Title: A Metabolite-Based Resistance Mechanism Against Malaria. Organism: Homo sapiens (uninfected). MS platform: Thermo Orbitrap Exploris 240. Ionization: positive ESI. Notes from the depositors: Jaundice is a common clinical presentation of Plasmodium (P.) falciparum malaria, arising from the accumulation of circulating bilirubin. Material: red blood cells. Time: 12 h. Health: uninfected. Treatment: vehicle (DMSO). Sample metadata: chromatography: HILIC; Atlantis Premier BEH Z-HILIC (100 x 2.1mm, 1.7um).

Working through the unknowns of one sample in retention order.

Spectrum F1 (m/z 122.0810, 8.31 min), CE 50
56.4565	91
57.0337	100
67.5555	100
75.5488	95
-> Ion formula probably C4H12NO3+. Another ion of the same compound would help confirm this.

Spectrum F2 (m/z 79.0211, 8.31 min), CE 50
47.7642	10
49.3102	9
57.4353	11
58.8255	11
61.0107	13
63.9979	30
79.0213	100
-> [M+H]+ of C2H6OS: Dimethyl sulfoxide, C[S+](C)[O-]. (p = 0.90).
Chance of each structure for C2H6OS [M+H]+: Dimethyl sulfoxide, C[S+](C)[O-] (90%); not listed (10%)
Annotated peaks: 79.0213: C2H7OS+ precursor; 61.0107: C2H5S+

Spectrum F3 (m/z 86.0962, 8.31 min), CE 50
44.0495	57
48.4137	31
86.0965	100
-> C5H12N+; most likely C5H11N as [M+H]+. No structure assigned. A better scan would help confirm this. (p = 0.82).
Chance of each structure: Piperidine, C1CCNCC1 as [M+H]+ (28%); 4-aminopentan-2-ol, CC(N)CC(C)O as [M+H-H2O]+ (5%); 3-methylbutan-1-imine, CC(C)CC=N as [M+H]+ (3%); not listed (64%)
Annotated peaks: 86.0965: C5H12N+ precursor; 44.0495: C2H6N+

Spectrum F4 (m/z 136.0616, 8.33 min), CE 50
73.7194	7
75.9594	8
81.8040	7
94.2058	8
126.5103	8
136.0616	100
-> The ion is C5H6N5+. A better scan would help confirm this.

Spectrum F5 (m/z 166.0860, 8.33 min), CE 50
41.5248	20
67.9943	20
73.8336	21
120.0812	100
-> C9H12NO2+; most likely C9H11NO2 as [M+H]+. No structure assigned. A better scan would help confirm this. (p = 0.78).
Chance of each structure for C9H11NO2 [M+H]+: Phenylalanine, NC(Cc1ccccc1)C(=O)O (13%); not listed (87%)
Annotated peaks: 120.0812: C8H10N+

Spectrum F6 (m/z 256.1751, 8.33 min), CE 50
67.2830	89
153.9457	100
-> The ion is C10H26NO6+. Another ion of the same compound would help confirm this. Much of the strong signal is not assigned to this ion.

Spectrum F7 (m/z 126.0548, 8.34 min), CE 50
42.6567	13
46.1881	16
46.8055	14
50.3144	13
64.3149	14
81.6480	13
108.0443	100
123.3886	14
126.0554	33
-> The ion is C6H8NO2+. A better scan would help confirm this. (p = 0.97).
Annotated peaks: 126.0554: C6H8NO2+ precursor; 108.0443: C6H6NO+

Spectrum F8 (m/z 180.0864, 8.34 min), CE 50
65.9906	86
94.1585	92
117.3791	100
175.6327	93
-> The ion is C6H14NO5+. Another ion of the same compound would help confirm this. Much of the strong signal is not assigned to this ion.

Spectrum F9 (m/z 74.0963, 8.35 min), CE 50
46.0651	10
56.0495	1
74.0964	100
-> The ion is C4H12N+. Likely class: Organonitrogen compounds. (p = 1.00).
Annotated peaks: 74.0964: C4H12N+ precursor; 46.0651: C2H8N+

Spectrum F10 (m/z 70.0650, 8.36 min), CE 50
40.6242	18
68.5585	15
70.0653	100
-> The ion is C4H8N+. May be an in-source fragment.

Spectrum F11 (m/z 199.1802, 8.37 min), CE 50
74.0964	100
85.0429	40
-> C11H23N2O+; most likely C11H22N2O as [M+H]+. No structure assigned. Likely class: Organic carbonic acids and derivatives. A better scan would help confirm this. (p = 0.89).
Chance of each structure for C11H22N2O [M+H]+: 3-cyclohexyl-1,1-diethylurea, CCN(CC)C(=O)NC1CCCCC1 (18%); not listed (82%)
Annotated peaks: 74.0964: C4H12N+

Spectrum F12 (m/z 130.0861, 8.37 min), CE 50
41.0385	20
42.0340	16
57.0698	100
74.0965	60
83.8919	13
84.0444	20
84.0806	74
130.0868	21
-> C6H12NO2+; most likely C6H11NO2 as [M+H]+. No structure assigned. (p = 0.89) The spectrum may be mixed.
Chance of each structure for C6H11NO2 [M+H]+: Pipecolic acid, O=C(O)C1CCCCN1 (35%); N-(2-methylpropyl)-2-oxoacetamide, CC(C)CNC(=O)C=O (4%); not listed (61%)
Annotated peaks: 130.0868: C6H12NO2+ precursor; 84.0806: C5H10N+; 84.0444: C4H6NO+; 74.0965: C4H12N+; 57.0698: C4H9+; 42.0340: C2H4N+; 41.0385: C3H5+

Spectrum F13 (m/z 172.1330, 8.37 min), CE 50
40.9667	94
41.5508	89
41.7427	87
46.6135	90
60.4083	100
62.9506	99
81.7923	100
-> The ion is C9H18NO2+. A better scan would help confirm this. Much of the strong signal is not assigned to this ion. The spectrum may be mixed.

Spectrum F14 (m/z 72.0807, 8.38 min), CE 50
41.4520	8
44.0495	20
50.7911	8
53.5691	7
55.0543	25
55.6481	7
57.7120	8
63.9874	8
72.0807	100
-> C4H10N+; most likely C4H9N as [M+H]+. No structure assigned.

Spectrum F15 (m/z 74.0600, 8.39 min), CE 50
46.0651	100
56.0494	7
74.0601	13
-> Tentatively Dimethylformamide, CN(C)C=O (C3H7NO, [M+H]+). (p = 0.53) The spectrum may be mixed.
Chance of each structure for C3H7NO [M+H]+: Dimethylformamide, CN(C)C=O (53%); N-Methylacetamide, CNC(C)=O (13%); Aminoacetone, CC(=O)CN (4%); Propanamide, CCC(N)=O (3%); not listed (27%)
Annotated peaks: 74.0601: C3H8NO+ precursor; 56.0494: C3H6N+; 46.0651: C2H8N+

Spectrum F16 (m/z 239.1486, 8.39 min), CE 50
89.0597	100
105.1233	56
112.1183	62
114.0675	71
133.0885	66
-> Tentatively pentaethylene glycol, OCCOCCOCCOCCOCCO (C10H22O6, [M+H]+). Much of the strong signal is not assigned to this ion.

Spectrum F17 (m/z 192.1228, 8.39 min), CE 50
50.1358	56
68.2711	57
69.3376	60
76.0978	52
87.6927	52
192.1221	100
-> The ion is C8H18NO4+. A better scan would help confirm this. Much of the strong signal is not assigned to this ion.

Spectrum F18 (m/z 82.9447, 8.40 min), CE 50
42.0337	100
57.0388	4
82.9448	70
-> Ion formula probably CHCl2+. May be an in-source fragment. Much of the strong signal is not assigned to this ion.

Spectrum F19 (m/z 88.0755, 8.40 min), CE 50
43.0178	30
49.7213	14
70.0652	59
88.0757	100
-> C4H10NO+; most likely C4H9NO as [M+H]+. No structure assigned. (p = 0.88).
Chance of each structure for C4H9NO [M+H]+: Dimethylacetamide, CC(=O)N(C)C (12%); 3-aminobutan-2-one, CC(=O)C(C)N (7%); pyrrolidin-3-ol, OC1CCNC1 (4%); 2-(1-Aziridinyl)ethanol, OCCN1CC1 (3%); not listed (74%)
Annotated peaks: 88.0757: C4H10NO+ precursor; 70.0652: C4H8N+; 43.0178: C2H3O+

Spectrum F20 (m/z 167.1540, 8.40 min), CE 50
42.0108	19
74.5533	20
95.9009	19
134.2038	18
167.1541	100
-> Ion formula probably C10H19N2+. Another ion of the same compound would help confirm this.

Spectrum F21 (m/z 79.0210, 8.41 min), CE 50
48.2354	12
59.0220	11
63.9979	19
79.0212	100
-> The ion is C2H7OS+. A better scan would help confirm this.

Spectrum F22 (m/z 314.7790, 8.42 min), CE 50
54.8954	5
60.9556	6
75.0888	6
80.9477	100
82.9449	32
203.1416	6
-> Reads as inorganic or metal-containing ion. (p = 0.65)

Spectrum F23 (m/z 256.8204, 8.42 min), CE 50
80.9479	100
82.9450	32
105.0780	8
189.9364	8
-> Reads as inorganic or metal-containing ion. (p = 0.65)

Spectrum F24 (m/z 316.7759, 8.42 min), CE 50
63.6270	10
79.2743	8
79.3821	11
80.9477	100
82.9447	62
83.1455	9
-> Reads as inorganic or metal-containing ion. (p = 0.80)

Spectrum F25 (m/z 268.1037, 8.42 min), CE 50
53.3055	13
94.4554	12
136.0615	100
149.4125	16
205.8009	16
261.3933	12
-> The ion is C10H14N5O4+. A better scan would help confirm this. (p = 0.96).
Chance of each structure for C10H13N5O4 [M+H]+: 2-(hydroxymethyl)-5-(2-imino-1H-purin-9-yl)oxolane-3,4-diol, N=c1nc2c(c[nH]1)ncn2C1OC(CO)C(O)C1O (20%); Adenosine, Nc1ncnc2c1ncn2C1OC(CO)C(O)C1O (5%); 2-(6-aminopurin-9-yl)oxane-3,4,5-triol, Nc1ncnc2c1ncn2C1OCC(O)C(O)C1O (4%); not listed (71%)
Annotated peaks: 136.0615: C5H6N5+

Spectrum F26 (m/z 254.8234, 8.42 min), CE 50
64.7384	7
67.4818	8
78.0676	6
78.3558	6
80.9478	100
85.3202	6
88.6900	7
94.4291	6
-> Reads as salt cluster ion (Cl4Na5+). A better scan would help confirm this. (p = 0.95)

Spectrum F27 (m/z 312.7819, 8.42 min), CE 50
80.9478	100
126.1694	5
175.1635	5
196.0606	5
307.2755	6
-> Reads as inorganic or metal-containing ion. A better scan would help confirm this. (p = 0.78)

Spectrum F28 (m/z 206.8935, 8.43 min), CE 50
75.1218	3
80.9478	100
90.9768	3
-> Reads as salt cluster ion (CHO2Cl2Na4+). (p = 0.97)

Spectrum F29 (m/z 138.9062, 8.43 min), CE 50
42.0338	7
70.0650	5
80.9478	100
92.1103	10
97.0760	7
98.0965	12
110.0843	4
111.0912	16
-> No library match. No confident formula.
